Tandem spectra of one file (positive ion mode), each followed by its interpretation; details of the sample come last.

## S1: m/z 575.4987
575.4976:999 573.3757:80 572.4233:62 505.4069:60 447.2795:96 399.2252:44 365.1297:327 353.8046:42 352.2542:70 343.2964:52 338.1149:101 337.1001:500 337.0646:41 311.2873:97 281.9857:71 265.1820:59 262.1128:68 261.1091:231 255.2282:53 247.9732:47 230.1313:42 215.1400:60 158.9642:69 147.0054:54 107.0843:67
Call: Ion formula probably C35H68NaO4+. Another ion of the same compound would help confirm this. It comes off at 13.1 min.

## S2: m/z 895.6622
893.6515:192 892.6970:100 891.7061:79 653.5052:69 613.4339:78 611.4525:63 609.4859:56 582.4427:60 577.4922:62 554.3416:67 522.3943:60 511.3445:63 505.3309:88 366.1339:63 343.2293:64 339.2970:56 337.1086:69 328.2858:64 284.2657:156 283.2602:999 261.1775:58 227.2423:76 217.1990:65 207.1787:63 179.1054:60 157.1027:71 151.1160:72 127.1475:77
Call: Low-mass fragments fit 127.1475 C9H19+. It comes off at 13.0 min.

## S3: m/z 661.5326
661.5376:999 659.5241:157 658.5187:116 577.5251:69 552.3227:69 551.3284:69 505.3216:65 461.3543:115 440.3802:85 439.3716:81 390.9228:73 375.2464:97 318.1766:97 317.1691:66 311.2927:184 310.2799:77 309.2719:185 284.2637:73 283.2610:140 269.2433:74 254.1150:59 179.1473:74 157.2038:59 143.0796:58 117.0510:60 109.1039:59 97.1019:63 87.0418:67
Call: Ion formula probably C39H74NaO6+. A better scan would help confirm this. It comes off at 13.0 min.

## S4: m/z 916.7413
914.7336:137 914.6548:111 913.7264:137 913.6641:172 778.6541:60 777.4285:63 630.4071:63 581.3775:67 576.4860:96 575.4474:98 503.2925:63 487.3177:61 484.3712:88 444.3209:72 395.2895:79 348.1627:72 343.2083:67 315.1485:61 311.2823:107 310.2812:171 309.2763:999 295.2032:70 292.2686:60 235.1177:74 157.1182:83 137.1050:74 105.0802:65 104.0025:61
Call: Ion formula probably C59H98NO6+. It comes off at 12.9 min.
Fragment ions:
- 235.1177 C10H19O6+
- 309.2763 C20H37O2+
- 487.3177 C33H43O3+
- 503.2925 C36H39O2+

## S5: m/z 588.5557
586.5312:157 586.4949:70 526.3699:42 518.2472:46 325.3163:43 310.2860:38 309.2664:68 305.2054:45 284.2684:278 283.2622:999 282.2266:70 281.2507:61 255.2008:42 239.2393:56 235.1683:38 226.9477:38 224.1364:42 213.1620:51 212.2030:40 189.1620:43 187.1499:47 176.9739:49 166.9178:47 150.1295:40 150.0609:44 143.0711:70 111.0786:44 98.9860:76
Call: Ion C35H74NO5+, likely [M+NH4]+ of C35H70O5; structure open. A better scan would help confirm this. (p = 0.83). It comes off at 13.1 min.
Fragment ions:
- 283.2622 C18H35O2+
Possible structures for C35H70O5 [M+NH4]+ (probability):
- 0.42 2-[2-(2-tridecoxyethoxy)ethoxy]ethyl hexadecanoate, CCCCCCCCCCCCCCCC(=O)OCCOCCOCCOCCCCCCCCCCCCC
- 0.58 none of these

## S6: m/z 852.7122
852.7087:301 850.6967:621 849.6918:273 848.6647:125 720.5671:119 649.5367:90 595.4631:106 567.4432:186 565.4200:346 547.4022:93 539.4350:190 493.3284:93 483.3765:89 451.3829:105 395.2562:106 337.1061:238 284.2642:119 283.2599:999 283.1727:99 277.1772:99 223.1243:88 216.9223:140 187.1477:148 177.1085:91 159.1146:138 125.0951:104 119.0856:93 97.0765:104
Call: Low-mass fragments fit 119.0856 C9H11+, 97.0765 C5H9N2+. It comes off at 13.0 min.

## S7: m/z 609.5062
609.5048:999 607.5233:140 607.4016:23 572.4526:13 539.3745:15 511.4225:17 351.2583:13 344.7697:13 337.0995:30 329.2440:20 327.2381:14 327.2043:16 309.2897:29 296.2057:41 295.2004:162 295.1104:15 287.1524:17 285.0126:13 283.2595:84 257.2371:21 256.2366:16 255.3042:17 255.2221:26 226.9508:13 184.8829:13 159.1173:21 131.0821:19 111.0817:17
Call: Ion formula probably C37H69O6+. A better scan would help confirm this. It comes off at 12.8 min.

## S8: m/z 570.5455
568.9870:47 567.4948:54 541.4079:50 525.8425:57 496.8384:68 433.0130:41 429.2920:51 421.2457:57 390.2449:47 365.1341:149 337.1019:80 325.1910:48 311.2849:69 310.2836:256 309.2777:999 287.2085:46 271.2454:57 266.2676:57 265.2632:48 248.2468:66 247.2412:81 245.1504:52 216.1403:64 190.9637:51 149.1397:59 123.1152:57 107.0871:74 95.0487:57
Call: Ion formula probably C35H72NO4+. A better scan would help confirm this. (p = 0.73). It comes off at 12.9 min.
Fragment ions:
- 95.0487 C6H7O+
- 247.2412 C18H31+
- 309.2777 C20H37O2+

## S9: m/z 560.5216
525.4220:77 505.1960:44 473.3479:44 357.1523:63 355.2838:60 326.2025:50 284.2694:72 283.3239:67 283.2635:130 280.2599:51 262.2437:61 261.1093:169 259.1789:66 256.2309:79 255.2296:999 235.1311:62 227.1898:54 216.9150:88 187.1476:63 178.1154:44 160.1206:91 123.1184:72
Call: The ion is C33H70NO5+. A better scan would help confirm this. It comes off at 12.9 min.

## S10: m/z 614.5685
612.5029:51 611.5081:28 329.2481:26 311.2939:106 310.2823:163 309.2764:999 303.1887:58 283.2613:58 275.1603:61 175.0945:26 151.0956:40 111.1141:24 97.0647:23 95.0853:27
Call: Ion C37H76NO5+, likely [M+NH4]+ of C37H72O5; structure open. (p = 0.80). It comes off at 12.9 min.
Fragment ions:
- 151.0956 C6H15O4+
- 283.2613 C18H35O2+
- 309.2764 C20H37O2+
- 311.2939 C20H39O2+

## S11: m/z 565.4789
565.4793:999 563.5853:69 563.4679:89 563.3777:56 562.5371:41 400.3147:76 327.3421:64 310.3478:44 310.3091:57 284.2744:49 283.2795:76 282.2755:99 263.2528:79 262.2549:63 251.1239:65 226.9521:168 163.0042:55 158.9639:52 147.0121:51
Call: Ion formula probably C33H66NaO5+. Another ion of the same compound would help confirm this. It comes off at 12.8 min.

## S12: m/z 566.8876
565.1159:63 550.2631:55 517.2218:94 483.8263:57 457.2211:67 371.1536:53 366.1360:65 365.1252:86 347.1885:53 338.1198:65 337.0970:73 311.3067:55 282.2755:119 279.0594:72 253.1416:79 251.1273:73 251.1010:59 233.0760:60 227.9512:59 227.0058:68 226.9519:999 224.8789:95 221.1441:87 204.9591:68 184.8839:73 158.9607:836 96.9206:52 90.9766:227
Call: Reads as inorganic or metal-containing ion. A better scan would help confirm this. (p = 0.73). It comes off at 13.3 min.

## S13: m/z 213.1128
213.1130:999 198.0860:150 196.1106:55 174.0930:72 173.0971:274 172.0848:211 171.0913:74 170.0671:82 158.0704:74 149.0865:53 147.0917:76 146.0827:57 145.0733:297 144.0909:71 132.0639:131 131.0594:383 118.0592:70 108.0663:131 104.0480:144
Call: Ion formula probably C12H13N4+. A better scan would help confirm this. It comes off at 13.2 min.

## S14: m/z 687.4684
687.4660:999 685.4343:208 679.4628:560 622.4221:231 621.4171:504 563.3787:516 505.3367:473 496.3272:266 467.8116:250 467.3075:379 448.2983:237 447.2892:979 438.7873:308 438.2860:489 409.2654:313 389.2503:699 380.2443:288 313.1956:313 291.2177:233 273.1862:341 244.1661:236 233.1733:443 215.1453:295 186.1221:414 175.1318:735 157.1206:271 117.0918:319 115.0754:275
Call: Low-mass fragments fit 115.0754 C6H11O2+. It comes off at 13.0 min.

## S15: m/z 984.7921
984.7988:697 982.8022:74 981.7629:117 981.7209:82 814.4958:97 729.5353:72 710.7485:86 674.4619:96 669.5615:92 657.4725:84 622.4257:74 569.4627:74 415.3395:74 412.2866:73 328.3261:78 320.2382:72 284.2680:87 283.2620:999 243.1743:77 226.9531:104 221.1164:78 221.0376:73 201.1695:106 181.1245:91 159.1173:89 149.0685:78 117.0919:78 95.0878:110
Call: Ion formula probably C64H106NO6+. It comes off at 13.1 min.
Fragment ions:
- 159.1173 C12H15+
- 221.1164 C13H17O3+
- 243.1743 C17H23O+
- 283.2620 C18H35O2+
- 415.3395 C24H47O5+
- 669.5615 C47H73O2+
- 710.7485 C50H96N+
- 984.7988 C64H106NO6+ (precursor)

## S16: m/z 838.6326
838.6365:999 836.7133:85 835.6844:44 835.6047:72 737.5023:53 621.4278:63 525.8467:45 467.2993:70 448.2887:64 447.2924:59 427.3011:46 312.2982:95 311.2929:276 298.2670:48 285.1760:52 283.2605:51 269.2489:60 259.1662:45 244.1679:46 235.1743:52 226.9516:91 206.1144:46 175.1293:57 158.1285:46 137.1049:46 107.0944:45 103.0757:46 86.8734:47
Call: Ion formula probably C46H89NNaO10+. Another ion of the same compound would help confirm this. It comes off at 12.8 min.

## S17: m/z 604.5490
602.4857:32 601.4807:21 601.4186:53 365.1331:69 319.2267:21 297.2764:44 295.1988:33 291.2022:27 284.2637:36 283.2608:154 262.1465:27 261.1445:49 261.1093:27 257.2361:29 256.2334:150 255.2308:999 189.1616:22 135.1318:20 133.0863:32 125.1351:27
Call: Ion formula probably C35H74NO6+. (p = 0.66). It comes off at 12.8 min.
Fragment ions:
- 255.2308 C16H31O2+
- 283.2608 C18H35O2+
- 297.2764 C19H37O2+
Possible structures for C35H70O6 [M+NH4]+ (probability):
- 0.17 CCCCCCCCCCCCCOCCOCCOCCOCCOC(=O)CCCCCCCCCCCCC (in silico)
- 0.83 none of these

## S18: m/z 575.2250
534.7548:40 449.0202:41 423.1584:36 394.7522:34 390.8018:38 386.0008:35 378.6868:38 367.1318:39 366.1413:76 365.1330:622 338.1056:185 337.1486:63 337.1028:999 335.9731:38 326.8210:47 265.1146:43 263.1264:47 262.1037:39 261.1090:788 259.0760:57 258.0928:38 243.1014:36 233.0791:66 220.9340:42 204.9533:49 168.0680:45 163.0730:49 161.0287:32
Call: Ion C31H36NaO9+, likely [M+Na]+ of C31H36O9; structure open. A better scan would help confirm this. (p = 0.72). It comes off at 13.3 min.
Fragment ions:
- 163.0730 C8H12NaO2+
- 233.0791 C13H13O4+
- 259.0760 C18H11O2+
- 261.1090 C13H18NaO4+
- 263.1264 C15H19O4+
- 337.1028 C18H18NaO5+
- 337.1486 C14H25O9+
- 365.1330 C20H22NaO5+

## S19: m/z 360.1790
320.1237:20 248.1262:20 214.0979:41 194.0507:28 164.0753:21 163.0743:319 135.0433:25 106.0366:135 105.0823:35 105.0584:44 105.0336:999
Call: Ion formula probably C20H26NO5+. (p = 0.63). It comes off at 13.0 min.
Fragment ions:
- 105.0336 C7H5O+
- 163.0743 C10H11O2+
Possible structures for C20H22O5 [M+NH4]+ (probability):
- 0.29 Di(propylene glycol) dibenzoate, CC(COCC(C)OC(=O)c1ccccc1)OC(=O)c1ccccc1
- 0.19 2-(2-benzoyloxypropoxy)propyl benzoate, CC(COC(=O)c1ccccc1)OCC(C)OC(=O)c1ccccc1
- 0.06 2-(1-benzoyloxypropan-2-yloxy)propyl benzoate, CC(COC(=O)c1ccccc1)OC(C)COC(=O)c1ccccc1
- 0.04 3-(3-benzoyloxypropoxy)propyl benzoate, O=C(OCCCOCCCOC(=O)c1ccccc1)c1ccccc1
- 0.42 none of these

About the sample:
Organism or sample type: Homo sapiens
Mass spectrometer: maXis
Study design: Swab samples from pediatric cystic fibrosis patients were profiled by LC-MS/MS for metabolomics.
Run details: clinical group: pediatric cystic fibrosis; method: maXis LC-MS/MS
Title: Pediatric CF samples
MassIVE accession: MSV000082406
